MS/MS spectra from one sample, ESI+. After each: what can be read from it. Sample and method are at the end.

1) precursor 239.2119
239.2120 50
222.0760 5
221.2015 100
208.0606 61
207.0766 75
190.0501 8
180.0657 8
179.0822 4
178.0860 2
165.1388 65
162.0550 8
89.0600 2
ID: Mass differences fit H2O to 221.2015. Fragments: 221.2015 C14H25N2+, 165.1388 C10H17N2+. Ion formula probably C14H27N2O+. (p = 0.51). Eluted at 4.7 min.

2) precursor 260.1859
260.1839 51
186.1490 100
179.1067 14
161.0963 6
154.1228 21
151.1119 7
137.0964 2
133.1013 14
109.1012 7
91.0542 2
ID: Tentative formulas, best first: C13H26NO4+, score 0.86. Under C13H26NO4+: assigned ions: 186.1490 C10H20NO2+, 179.1067 C11H15O2+, 154.1228 C9H16NO+, 151.1119 C10H15O+, 133.1013 C10H13+, 109.1012 C8H13+. Eluted at 4.9 min.

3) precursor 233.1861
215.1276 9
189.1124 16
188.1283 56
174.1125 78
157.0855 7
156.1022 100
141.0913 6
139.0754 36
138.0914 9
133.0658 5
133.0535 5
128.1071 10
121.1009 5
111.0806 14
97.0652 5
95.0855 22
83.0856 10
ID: Mass differences fit C2H7N to 188.1283, C3H9N to 174.1125. Fragment formulas: 188.1283 C9H18NO3+, 174.1125 C8H16NO3+, 156.1022 C8H14NO2+, 95.0855 C7H11+. C11H25N2O3+; most likely C11H21NO3 as [M+NH4]+. No structure assigned. (p = 0.80). Eluted at 4.9 min.

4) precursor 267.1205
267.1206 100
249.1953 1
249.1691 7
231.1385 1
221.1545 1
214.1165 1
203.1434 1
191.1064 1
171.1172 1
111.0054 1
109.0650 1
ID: Fragments with one fitting formula: 109.0650 C7H9O+. Eluted at 4.6 min.

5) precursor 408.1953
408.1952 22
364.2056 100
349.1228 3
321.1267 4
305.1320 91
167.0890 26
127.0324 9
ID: Mass differences fit CO2 to 364.2056. Fragment formulas: 364.2056 C19H30N3O2S+, 305.1320 C16H21N2O2S+, 167.0890 C10H15S+, 127.0324 C5H7N2S+. Ion formula probably C20H30N3O4S+. (p = 0.85). Eluted at 4.1 min.

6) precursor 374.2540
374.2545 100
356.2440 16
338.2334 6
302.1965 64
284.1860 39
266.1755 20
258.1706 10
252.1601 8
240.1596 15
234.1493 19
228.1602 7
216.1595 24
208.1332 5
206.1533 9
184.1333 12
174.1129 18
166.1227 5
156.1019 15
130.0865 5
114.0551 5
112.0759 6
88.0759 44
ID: Mass differences fit H2O to 356.2440. Peaks explained: 302.1965 C15H28NO5+, 284.1860 C15H26NO4+, 88.0759 C4H10NO+. C19H36NO6+; most likely C19H35NO6 as [M+H]+. No structure assigned. (p = 0.77). Eluted at 4.7 min.

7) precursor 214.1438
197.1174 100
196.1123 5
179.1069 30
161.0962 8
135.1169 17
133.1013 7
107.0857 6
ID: Mass differences fit NH3 to 197.1174, H2O + NH3 to 179.1069. Fragments: 197.1174 C11H17O3+, 179.1069 C11H15O2+, 161.0962 C11H13O+, 135.1169 C10H15+, 133.1013 C10H13+, 107.0857 C8H11+. [M+NH4]+ of C11H16O3, probably Loliolide, CC1(C)CC(O)CC2(C)OC(=O)C=C12. (p = 0.77). Eluted at 4.9 min.
Candidates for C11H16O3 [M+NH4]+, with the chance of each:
- Loliolide, CC1(C)CC(O)CC2(C)OC(=O)C=C12 0.77
- 8-hydroxy-5,5-dimethyl-4-oxatricyclo[5.2.1.02,6]decan-3-one, CC1(C)OC(=O)C2C3CC(O)C(C3)C21 0.07
- something else 0.16

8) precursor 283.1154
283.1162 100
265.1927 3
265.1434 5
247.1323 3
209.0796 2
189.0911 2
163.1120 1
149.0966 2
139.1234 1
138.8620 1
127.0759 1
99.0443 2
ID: Fragment formulas: 209.0796 C9H14NaO4+, 189.0911 C12H13O2+, 163.1120 C11H15O+, 149.0966 C10H13O+, 127.0759 C7H11O2+, 99.0443 C5H7O2+. Ion formula probably C12H20NaO6+. Eluted at 4.3 min.

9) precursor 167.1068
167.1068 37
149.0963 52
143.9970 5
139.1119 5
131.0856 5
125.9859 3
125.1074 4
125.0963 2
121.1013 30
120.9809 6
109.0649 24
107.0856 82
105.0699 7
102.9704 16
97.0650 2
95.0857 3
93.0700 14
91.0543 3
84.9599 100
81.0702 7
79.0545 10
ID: Mass differences fit H2O to 149.0963, C2H4O2 to 107.0856. Peaks explained: 149.0963 C10H13O+, 107.0856 C8H11+. Ion formula C10H15O2+; adduct and structure open. May be an in-source fragment. (p = 1.00). Eluted at 4.9 min.

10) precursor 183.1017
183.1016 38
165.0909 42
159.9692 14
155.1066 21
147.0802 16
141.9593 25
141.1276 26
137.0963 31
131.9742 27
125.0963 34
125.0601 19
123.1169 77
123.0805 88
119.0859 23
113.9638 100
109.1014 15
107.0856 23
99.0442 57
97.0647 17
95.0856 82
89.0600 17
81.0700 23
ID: Mass differences fit H2O to 165.0909, CH2O2 to 137.0963, C2H4O2 to 123.0805, CH2O2 + H2O to 119.0859. Main product ions: 123.0805 C8H11O+, 99.0442 C5H7O2+, 95.0856 C7H11+. C10H15O3+; most likely C10H14O3 as [M+H]+. No structure assigned. (p = 0.77). Eluted at 5.2 min.

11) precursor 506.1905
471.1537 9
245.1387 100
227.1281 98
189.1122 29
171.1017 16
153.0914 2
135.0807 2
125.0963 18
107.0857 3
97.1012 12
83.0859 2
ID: Main product ions: 245.1387 C12H21O5+, 227.1281 C12H19O4+. A weak lead: SQMG 9:1;O2, C18H32O13S, [M+NH4]+. (p = 0.57). Eluted at 4.9 min.

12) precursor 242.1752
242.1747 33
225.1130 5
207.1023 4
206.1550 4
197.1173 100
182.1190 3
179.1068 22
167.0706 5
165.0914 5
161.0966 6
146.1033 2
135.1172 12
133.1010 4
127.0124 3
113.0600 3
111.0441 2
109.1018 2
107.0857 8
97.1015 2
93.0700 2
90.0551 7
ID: Mass differences fit C2H7N to 197.1173. C13H24NO3+; most likely C13H20O3 as [M+NH4]+. No structure assigned. (p = 0.74). Eluted at 5.2 min.

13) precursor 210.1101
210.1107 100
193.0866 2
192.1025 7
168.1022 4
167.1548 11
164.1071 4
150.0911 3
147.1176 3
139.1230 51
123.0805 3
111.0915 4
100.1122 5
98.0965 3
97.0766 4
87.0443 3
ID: Ion formula C9H17NNaO3+; adduct and structure open. This ion alone may not settle the call. Eluted at 4.9 min.

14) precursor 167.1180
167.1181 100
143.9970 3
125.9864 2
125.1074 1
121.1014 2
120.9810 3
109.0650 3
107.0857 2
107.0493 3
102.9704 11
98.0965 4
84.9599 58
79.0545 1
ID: Ion formula probably C9H15N2O+. This spectrum alone may not be enough to confirm it. Eluted at 4.6 min.

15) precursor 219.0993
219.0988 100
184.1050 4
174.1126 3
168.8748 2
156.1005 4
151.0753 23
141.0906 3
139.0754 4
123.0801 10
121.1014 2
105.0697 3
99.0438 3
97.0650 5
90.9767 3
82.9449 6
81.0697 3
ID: [M+Na]+ of C11H16O3, probably Loliolide, CC1(C)CC(O)CC2(C)OC(=O)C=C12. This ion alone may not settle the call. (p = 0.79). Eluted at 4.9 min.

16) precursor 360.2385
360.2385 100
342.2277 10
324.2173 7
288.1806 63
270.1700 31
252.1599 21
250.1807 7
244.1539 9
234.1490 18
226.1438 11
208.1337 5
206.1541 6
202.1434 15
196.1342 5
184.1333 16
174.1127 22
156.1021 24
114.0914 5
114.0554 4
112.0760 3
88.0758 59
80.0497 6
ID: Mass differences fit H2O to 342.2277, 2 H2O to 324.2173. Fragments: 288.1806 C14H26NO5+, 270.1700 C14H24NO4+, 156.1021 C8H14NO2+, 88.0758 C4H10NO+. C18H34NO6+; most likely C18H33NO6 as [M+H]+. No structure assigned. (p = 0.88). Eluted at 3.9 min.

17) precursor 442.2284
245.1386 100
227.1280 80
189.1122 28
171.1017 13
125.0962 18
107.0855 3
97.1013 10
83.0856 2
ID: Fragments: 245.1386 C12H21O5+, 227.1280 C12H19O4+, 189.1122 C9H17O4+, 125.0962 C8H13O+. A weak lead: MGMG 9:1;O2, C18H32O11, [M+NH4]+. (p = 0.78). Eluted at 4.8 min.

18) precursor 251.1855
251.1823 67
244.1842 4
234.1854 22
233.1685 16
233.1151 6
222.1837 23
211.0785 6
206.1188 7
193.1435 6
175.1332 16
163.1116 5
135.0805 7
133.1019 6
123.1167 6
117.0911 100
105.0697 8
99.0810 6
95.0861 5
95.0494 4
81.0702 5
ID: Tentative formulas, best first: C12H27O5+, score 0.50. Top candidate: [M+H]+ of C12H26O5. Under C12H27O5+: peaks explained: 175.1332 C9H19O3+, 117.0911 C6H13O2+, 105.0697 C8H9+. Eluted at 4.8 min.

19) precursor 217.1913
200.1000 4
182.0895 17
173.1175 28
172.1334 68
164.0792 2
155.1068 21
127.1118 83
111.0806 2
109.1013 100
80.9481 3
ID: Mass differences fit C2H7N to 172.1334. Main product ions: 172.1334 C9H18NO2+, 127.1118 C8H15O+, 109.1013 C8H13+. Ion formula probably C11H25N2O2+. (p = 0.81). Eluted at 4.2 min.

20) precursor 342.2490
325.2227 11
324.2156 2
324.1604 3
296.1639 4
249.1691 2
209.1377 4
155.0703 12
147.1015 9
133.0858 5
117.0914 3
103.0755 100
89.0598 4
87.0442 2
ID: Mass differences fit NH3 to 325.2227. Fragments with one fitting formula: 103.0755 C5H11O2+. Eluted at 5.0 min.

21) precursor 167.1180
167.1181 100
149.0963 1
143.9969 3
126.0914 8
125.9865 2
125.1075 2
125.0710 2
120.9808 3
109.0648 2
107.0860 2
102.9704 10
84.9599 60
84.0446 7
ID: Ion formula probably C9H15N2O+. This spectrum alone may not be enough to confirm it. Eluted at 4.0 min.

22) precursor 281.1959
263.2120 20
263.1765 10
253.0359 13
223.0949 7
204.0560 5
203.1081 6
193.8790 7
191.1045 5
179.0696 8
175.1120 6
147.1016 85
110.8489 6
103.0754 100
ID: Fragments with one fitting formula: 147.1016 C7H15O3+, 103.0754 C5H11O2+. Tentative formulas, best first: C13H29O6+, score 0.39. Eluted at 4.8 min.

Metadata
Mass spectrometer: Q Exactive
Preparation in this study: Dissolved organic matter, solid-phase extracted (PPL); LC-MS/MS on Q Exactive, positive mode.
Run details: method: Q Exactive, positive mode, MS2; material: dissolved organic matter
Project: DOM Interlab-LCMS Lab1
Repository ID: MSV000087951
